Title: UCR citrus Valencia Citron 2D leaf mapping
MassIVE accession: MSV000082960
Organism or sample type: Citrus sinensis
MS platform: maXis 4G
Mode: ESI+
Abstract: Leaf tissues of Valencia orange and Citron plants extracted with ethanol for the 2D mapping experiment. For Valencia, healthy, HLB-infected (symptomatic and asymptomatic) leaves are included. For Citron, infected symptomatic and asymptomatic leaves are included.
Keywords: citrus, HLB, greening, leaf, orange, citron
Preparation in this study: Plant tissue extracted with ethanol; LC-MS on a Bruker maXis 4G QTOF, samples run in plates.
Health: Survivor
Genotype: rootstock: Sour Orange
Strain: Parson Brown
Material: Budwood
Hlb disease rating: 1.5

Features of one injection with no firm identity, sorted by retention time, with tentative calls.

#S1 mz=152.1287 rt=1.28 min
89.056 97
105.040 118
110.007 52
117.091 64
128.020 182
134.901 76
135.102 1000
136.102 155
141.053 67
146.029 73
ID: Likely formula C6H14O3 ([M+NH4]+, ion C6H18NO3+). This scan alone may not settle the call. Estimated probability 0.92.
Peaks:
  m/z 117.091 C6H13O2+
  m/z 135.102 C6H15O3+
Candidates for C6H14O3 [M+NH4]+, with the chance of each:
  1,1'-oxydi-2-propanol, CC(O)COCC(C)O (0.12)
  2-(2-Ethoxyethoxy)ethanol, CCOCCOCCO (0.09)
  none of these (0.79)

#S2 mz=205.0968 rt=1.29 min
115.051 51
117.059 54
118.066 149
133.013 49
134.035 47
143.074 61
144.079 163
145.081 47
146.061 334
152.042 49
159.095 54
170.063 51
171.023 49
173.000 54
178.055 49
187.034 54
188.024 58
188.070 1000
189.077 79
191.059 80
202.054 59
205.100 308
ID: Likely Tryptophan, NC(Cc1c[nH]c2ccccc12)C(=O)O (C11H12N2O2, [M+H]+). This scan alone may not settle the call. Estimated probability 0.79.
Peaks:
  m/z 115.051 C4H7N2O2+
  m/z 118.066 C8H8N+ (*c1c[nH]c2ccccc12)
  m/z 144.079 C10H10N+
  m/z 146.061 C9H8NO+
  m/z 188.070 C11H10NO2+
Candidates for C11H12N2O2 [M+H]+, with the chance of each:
  Tryptophan, NC(Cc1c[nH]c2ccccc12)C(=O)O (0.79)
  none of these (0.21)

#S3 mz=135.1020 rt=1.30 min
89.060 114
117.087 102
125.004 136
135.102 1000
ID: Composition C6H15O3+; not identified further.

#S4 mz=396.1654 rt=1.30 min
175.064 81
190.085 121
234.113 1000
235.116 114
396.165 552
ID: Likely formula C19H25NO8 ([M+H]+, ion C19H26NO8+). Estimated probability 0.88.
Peaks:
  m/z 190.085 C11H12NO2+
  m/z 234.113 C13H16NO3+
  m/z 396.165 C19H26NO8+ precursor
Candidates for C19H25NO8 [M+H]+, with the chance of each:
  CC(O)Cc1cc(=O)c2cc(OC3OC(CO)C(O)C(O)C3O)ccc2n1C (in silico) (0.12)
  none of these (0.88)

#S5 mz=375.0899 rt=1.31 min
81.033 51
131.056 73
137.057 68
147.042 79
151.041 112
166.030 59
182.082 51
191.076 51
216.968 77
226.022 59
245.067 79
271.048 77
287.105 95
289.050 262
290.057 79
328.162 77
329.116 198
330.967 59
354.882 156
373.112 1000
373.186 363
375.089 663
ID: Likely formula C13H20O11 ([M+Na]+, ion C13H20NaO11+). Much of the strong signal is not assigned to this ion.

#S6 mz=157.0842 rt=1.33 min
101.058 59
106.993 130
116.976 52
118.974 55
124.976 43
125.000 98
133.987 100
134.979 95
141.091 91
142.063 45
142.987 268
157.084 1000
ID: Composition C6H14NaO3+; not identified further. Another ion of the same compound would help confirm this.

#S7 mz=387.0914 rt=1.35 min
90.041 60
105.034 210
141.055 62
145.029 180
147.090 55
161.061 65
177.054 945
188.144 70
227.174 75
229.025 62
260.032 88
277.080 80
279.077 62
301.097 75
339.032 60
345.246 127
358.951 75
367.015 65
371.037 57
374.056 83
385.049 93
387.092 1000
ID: Likely formula C16H18O11 ([M+H]+, ion C16H19O11+). This scan alone may not settle the call. Estimated probability 0.91.
Peaks:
  m/z 105.034 C7H5O+
  m/z 141.055 C7H9O3+
  m/z 145.029 C9H5O2+
  m/z 161.061 C10H9O2+
  m/z 177.054 C10H9O3+
  m/z 339.032 C14H11O10+
  m/z 387.092 C16H19O11+ precursor
Candidates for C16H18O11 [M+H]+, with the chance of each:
  O-Feruloylgalactaric acid, COc1cc(C=CC(=O)OC(C(=O)O)C(O)C(O)C(O)C(=O)O)ccc1O (0.30)
  none of these (0.70)

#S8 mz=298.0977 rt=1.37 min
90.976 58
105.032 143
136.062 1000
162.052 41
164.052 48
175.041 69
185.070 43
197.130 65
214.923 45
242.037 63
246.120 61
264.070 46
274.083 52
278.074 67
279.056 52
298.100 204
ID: Likely formula C11H15N5O3S ([M+H]+, ion C11H16N5O3S+). This scan alone may not settle the call. Estimated probability 0.74.
Peaks:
  m/z 136.062 C5H6N5+
  m/z 164.052 C9H10NS+
  m/z 298.100 C11H16N5O3S+ precursor

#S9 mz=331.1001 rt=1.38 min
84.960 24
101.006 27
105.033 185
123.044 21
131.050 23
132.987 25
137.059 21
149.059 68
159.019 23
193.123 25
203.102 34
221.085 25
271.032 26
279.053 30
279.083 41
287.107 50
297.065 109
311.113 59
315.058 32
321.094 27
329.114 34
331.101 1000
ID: Composition C12H20NaO9+; not identified further. Another ion of the same compound would help confirm this.

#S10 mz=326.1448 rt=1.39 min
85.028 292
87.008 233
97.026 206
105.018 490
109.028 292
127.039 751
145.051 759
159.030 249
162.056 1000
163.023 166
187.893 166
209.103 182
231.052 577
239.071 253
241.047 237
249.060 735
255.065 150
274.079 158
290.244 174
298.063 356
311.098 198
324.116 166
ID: Ion formula probably C12H24NO9+. This scan alone may not settle the call.

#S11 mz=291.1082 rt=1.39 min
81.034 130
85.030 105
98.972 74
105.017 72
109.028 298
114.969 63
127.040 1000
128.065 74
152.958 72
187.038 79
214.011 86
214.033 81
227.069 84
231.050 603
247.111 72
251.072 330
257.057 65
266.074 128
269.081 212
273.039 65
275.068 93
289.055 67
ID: Ion formula probably C12H19O8+. Estimated probability 0.58.
Peaks:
  m/z 81.034 C5H5O+
  m/z 85.030 C4H5O2+
  m/z 105.017 C3H5O4+
  m/z 109.028 C6H5O2+
  m/z 127.040 C6H7O3+
  m/z 187.038 C11H7O3+
  m/z 231.050 C9H11O7+

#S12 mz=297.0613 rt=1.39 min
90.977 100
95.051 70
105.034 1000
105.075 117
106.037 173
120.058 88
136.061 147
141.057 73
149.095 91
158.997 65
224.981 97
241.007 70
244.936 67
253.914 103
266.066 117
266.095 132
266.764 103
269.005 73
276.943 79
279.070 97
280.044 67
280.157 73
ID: Likely formula C13H12O8 ([M+H]+, ion C13H13O8+). This scan alone may not settle the call. Estimated probability 0.72.
Peaks:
  m/z 105.034 C7H5O+
Candidates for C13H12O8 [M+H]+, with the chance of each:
  2-(2-benzoyloxy-2-oxoethyl)-2-hydroxybutanedioic acid, O=C(O)CC(O)(CC(=O)OC(=O)c1ccccc1)C(=O)O (0.08)
  2-benzoyloxypropane-1,2,3-tricarboxylic acid, O=C(O)CC(CC(=O)O)(OC(=O)c1ccccc1)C(=O)O (0.05)
  none of these (0.87)

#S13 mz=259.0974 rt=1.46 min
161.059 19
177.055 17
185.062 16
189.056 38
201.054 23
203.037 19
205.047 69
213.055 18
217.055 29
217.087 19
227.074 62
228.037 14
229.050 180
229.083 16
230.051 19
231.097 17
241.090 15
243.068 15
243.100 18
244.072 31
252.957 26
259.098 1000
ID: Likely formula C15H14O4 ([M+H]+, ion C15H15O4+). This scan alone may not settle the call. Estimated probability 0.81.
Peaks:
  m/z 161.059 C10H9O2+
  m/z 177.055 C10H9O3+
  m/z 189.056 C11H9O3+
  m/z 201.054 C12H9O3+
  m/z 213.055 C13H9O3+
  m/z 217.087 C13H13O3+
  m/z 229.050 C13H9O4+
  m/z 259.098 C15H15O4+ precursor
Candidates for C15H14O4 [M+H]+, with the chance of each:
  Xanthoxyletin, COc1c2c(cc3oc(=O)ccc13)OC(C)(C)C=C2 (0.06)
  5-Methoxyseselin, COc1cc2c(c3oc(=O)ccc13)C=CC(C)(C)O2 (0.06)
  Alloxanthoxyletin, COc1cc2oc(=O)ccc2c2c1C=CC(C)(C)O2 (0.04)
  none of these (0.84)

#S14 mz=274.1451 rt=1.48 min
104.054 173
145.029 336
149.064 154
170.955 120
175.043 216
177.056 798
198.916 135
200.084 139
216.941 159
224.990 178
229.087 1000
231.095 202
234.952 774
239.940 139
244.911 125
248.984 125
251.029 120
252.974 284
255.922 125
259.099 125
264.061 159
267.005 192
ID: Ion formula probably C16H20NO3+. This scan alone may not settle the call. Much of the strong signal is not assigned to this ion.

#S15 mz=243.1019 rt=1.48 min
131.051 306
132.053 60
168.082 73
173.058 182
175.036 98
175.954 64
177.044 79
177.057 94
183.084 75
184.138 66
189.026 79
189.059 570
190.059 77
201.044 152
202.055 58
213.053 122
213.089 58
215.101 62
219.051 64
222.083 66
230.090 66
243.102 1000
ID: Ion formula probably C15H15O3+.
